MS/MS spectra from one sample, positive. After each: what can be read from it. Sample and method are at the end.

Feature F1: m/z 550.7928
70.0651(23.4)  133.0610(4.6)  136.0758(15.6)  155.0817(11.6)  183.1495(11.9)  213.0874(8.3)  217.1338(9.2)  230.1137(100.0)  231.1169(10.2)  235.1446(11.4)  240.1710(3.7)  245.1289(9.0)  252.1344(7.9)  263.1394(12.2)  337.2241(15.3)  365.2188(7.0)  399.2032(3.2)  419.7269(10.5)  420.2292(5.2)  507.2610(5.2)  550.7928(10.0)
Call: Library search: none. No confident formula. By mass alone: 155.0817 C7H11N2O2+, 136.0758 C8H10NO+, 70.0651 C4H8N+. Retention time: 5.9 min.

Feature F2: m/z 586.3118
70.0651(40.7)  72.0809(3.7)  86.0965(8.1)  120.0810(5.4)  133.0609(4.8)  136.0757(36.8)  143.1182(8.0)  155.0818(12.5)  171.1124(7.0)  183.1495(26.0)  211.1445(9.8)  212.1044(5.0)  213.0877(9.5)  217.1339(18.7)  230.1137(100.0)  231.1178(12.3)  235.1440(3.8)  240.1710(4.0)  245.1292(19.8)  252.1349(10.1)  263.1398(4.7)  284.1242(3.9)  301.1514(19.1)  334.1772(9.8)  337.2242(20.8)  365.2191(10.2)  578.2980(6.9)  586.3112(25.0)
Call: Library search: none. No confident formula. By mass alone: 155.0818 C7H11N2O2+, 143.1182 C7H15N2O+, 136.0757 C8H10NO+, 86.0965 C5H12N+, 70.0651 C4H8N+. Retention time: 5.9 min.

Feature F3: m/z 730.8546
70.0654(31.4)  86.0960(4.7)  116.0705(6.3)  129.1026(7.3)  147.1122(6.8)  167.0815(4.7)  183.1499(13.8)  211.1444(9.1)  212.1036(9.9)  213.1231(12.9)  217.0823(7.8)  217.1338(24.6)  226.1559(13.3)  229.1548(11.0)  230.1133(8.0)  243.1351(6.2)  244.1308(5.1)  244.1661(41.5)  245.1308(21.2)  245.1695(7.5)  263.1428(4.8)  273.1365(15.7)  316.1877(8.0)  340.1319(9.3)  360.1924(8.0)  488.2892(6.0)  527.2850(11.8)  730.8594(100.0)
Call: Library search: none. No confident formula. By mass alone: 167.0815 C8H11N2O2+, 147.1122 C6H15N2O2+, 129.1026 C6H13N2O+, 116.0705 C5H10NO2+, 86.0960 C5H12N+, 70.0654 C4H8N+. Retention time: 5.9 min.

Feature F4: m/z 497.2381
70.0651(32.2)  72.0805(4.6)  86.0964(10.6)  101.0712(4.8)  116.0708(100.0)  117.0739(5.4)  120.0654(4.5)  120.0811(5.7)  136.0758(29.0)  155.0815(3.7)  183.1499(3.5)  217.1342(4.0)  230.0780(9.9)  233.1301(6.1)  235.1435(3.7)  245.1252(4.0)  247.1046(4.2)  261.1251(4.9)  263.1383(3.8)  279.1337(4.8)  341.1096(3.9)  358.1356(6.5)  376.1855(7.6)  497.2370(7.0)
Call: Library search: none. No confident formula. By mass alone: 136.0758 C8H10NO+, 116.0708 C5H10NO2+, 86.0964 C5H12N+, 70.0651 C4H8N+. Retention time: 5.9 min.

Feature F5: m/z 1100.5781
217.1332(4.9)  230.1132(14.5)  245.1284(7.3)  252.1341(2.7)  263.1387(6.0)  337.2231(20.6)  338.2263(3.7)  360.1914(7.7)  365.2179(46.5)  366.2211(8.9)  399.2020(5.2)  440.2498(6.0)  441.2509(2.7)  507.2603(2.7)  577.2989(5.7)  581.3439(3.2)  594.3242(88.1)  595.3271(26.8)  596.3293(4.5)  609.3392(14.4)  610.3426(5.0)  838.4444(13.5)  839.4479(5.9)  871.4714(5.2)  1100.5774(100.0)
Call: Ion formula C55H78N11O13+; adduct and structure open. Retention time: 5.9 min.

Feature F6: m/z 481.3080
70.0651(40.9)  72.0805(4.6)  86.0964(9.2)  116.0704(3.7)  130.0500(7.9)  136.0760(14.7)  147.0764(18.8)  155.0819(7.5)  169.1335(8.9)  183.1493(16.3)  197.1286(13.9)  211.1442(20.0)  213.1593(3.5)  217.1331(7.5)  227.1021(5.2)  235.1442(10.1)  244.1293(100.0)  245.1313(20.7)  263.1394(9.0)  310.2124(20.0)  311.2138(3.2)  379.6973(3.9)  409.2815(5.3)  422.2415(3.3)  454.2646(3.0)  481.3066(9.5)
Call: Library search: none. No confident formula. By mass alone: 169.1335 C9H17N2O+, 155.0819 C7H11N2O2+, 147.0764 C5H11N2O3+, 136.0760 C8H10NO+, 130.0500 C5H8NO3+, 86.0964 C5H12N+, 70.0651 C4H8N+. Retention time: 5.9 min.

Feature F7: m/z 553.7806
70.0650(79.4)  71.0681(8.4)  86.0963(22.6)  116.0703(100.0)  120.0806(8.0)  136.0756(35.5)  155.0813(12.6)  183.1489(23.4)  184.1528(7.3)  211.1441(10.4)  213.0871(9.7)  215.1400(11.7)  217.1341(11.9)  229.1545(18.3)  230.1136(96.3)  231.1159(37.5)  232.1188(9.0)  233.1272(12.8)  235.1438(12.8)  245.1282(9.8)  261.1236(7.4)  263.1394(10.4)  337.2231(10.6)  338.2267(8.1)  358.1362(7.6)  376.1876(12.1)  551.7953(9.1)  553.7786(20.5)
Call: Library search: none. No confident formula. By mass alone: 155.0813 C7H11N2O2+, 136.0756 C8H10NO+, 116.0703 C5H10NO2+, 86.0963 C5H12N+, 70.0650 C4H8N+. Retention time: 5.9 min.

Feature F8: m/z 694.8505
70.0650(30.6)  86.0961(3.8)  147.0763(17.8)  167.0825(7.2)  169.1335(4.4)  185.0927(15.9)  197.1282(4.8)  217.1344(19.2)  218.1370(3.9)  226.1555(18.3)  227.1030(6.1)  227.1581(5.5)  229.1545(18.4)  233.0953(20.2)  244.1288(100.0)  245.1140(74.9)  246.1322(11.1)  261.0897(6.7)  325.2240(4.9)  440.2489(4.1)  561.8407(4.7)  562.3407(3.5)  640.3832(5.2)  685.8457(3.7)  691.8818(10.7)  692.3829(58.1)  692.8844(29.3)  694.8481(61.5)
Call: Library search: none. No confident formula. By mass alone: 147.0763 C5H11N2O3+, 70.0650 C4H8N+. Retention time: 5.9 min.

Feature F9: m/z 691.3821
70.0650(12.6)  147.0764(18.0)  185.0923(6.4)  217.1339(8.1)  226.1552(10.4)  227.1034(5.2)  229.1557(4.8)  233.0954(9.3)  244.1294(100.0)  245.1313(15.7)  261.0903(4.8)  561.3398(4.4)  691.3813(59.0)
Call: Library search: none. No confident formula. By mass alone: 147.0764 C5H11N2O3+, 70.0650 C4H8N+. Retention time: 5.9 min.

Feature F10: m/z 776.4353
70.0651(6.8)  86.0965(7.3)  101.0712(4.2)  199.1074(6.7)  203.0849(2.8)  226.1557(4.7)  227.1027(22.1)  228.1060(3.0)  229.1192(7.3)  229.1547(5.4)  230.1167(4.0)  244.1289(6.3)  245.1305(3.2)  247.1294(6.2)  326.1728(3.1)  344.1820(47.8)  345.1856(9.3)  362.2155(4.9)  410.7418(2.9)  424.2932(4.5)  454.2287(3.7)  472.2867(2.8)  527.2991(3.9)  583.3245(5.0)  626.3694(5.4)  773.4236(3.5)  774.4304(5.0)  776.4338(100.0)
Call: Tentative composition C39H59N7NaO8+. Another ion of the same compound would help confirm this. Retention time: 5.9 min.
Annotated peaks: 70.0651: C4H8N+; 86.0965: C5H12N+; 101.0712: C4H9N2O+; 199.1074: C9H15N2O3+; 203.0849: C16H11+; 227.1027: C10H15N2O4+; 229.1547: C11H21N2O3+; 230.1167: C14H16NO2+

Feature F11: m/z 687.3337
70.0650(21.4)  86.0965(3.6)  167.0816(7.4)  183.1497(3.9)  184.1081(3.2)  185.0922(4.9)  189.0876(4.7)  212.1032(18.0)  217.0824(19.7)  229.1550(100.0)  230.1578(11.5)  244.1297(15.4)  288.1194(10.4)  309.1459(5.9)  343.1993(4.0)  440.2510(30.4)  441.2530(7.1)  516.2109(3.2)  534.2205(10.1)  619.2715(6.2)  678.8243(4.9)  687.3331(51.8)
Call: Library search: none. No confident formula. By mass alone: 167.0816 C8H11N2O2+, 70.0650 C4H8N+. Retention time: 5.9 min.

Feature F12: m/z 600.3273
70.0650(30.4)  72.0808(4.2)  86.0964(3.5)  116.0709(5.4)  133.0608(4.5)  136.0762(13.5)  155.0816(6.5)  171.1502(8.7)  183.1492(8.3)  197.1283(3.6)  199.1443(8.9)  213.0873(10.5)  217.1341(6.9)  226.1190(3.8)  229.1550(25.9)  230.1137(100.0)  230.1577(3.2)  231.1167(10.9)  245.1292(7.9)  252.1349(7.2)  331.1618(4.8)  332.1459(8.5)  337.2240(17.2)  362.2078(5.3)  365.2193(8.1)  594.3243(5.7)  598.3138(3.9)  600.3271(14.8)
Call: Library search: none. No confident formula. By mass alone: 155.0816 C7H11N2O2+, 136.0762 C8H10NO+, 116.0709 C5H10NO2+, 70.0650 C4H8N+. Retention time: 5.9 min.

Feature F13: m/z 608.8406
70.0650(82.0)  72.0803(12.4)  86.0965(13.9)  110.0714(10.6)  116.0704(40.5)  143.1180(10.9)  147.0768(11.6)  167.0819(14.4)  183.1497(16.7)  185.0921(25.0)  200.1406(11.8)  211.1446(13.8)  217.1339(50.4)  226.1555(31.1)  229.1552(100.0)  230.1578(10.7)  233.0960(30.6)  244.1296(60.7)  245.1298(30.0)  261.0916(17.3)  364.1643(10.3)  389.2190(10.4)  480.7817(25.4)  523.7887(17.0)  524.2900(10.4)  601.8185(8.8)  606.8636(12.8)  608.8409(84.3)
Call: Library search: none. No confident formula. By mass alone: 167.0819 C8H11N2O2+, 147.0768 C5H11N2O3+, 143.1180 C7H15N2O+, 116.0704 C5H10NO2+, 110.0714 C5H8N3+, 86.0965 C5H12N+, 72.0803 C4H10N+, 70.0650 C4H8N+. Retention time: 5.9 min.

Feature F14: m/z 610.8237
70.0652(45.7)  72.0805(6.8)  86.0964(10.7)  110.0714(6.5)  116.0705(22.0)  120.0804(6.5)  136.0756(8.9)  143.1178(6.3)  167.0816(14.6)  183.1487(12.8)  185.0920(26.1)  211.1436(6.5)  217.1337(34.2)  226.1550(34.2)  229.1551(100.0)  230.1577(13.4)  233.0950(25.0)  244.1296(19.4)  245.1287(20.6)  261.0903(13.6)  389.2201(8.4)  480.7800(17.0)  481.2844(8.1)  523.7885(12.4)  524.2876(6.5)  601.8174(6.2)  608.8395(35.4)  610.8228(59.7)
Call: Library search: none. No confident formula. By mass alone: 167.0816 C8H11N2O2+, 143.1178 C7H15N2O+, 136.0756 C8H10NO+, 116.0705 C5H10NO2+, 110.0714 C5H8N3+, 86.0964 C5H12N+, 72.0805 C4H10N+, 70.0652 C4H8N+. Retention time: 5.9 min.

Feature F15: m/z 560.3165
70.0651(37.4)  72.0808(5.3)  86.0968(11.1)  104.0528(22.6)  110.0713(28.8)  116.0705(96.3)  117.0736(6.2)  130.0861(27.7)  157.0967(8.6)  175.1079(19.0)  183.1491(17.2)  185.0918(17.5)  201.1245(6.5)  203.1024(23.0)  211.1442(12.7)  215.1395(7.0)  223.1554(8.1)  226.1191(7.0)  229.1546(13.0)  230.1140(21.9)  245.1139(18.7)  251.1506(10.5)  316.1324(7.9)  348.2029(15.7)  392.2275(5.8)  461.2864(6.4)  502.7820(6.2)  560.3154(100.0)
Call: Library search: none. Candidate ion formulas, none certain: C30H46N3O5S+ (97% of fragment height). By mass alone: 130.0861 C6H12NO2+, 116.0705 C5H10NO2+, 110.0713 C5H8N3+, 86.0968 C5H12N+, 72.0808 C4H10N+, 70.0651 C4H8N+. Retention time: 6.0 min.

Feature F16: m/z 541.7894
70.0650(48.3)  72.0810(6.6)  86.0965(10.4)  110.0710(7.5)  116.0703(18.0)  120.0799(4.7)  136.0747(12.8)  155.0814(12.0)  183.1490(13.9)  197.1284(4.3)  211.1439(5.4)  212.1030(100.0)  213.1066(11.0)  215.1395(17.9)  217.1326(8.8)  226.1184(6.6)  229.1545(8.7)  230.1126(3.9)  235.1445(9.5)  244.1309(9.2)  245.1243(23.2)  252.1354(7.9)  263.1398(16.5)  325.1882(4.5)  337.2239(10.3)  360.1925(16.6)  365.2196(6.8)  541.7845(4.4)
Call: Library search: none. No confident formula. By mass alone: 155.0814 C7H11N2O2+, 116.0703 C5H10NO2+, 110.0710 C5H8N3+, 86.0965 C5H12N+, 72.0810 C4H10N+, 70.0650 C4H8N+. Retention time: 6.0 min.

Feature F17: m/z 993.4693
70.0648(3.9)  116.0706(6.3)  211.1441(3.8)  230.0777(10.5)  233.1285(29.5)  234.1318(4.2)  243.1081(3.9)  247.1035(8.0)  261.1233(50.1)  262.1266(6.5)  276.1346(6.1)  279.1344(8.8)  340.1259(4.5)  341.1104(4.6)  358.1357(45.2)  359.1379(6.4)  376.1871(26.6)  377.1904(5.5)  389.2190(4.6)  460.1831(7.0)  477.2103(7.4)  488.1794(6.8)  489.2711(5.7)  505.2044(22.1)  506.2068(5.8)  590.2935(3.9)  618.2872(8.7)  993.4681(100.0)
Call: Tentative composition C47H65N10O14+. Retention time: 6.0 min.
Annotated peaks: 70.0648: C4H8N+; 116.0706: C5H10NO2+; 211.1441: C11H19N2O2+; 233.1285: C13H17N2O2+; 247.1035: C8H15N4O5+; 261.1233: C14H17N2O3+; 276.1346: C14H18N3O3+; 993.4681: precursor

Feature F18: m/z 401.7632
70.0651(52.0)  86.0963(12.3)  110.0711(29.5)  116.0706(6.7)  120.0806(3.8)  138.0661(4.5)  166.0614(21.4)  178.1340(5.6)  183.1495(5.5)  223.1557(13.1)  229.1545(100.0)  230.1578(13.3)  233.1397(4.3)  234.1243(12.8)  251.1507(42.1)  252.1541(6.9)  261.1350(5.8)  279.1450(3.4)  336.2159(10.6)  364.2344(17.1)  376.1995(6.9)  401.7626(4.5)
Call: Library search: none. No confident formula. By mass alone: 116.0706 C5H10NO2+, 110.0711 C5H8N3+, 86.0963 C5H12N+, 70.0651 C4H8N+. Retention time: 6.0 min.

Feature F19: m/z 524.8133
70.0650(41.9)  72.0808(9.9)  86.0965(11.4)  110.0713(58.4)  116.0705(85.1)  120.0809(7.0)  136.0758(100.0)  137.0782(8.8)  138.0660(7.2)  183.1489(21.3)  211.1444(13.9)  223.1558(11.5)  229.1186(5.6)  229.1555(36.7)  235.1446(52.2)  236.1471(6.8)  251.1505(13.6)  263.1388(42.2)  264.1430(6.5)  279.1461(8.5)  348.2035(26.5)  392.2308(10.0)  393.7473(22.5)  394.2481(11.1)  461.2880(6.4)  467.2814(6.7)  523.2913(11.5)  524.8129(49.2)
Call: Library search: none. No confident formula. By mass alone: 138.0660 C6H8N3O+, 136.0758 C8H10NO+, 116.0705 C5H10NO2+, 110.0713 C5H8N3+, 86.0965 C5H12N+, 72.0808 C4H10N+, 70.0650 C4H8N+. Retention time: 6.0 min.

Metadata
Instrument: impact
Sample metadata: run type: blank
Project: Burkholderia trimethoprim LB
MassIVE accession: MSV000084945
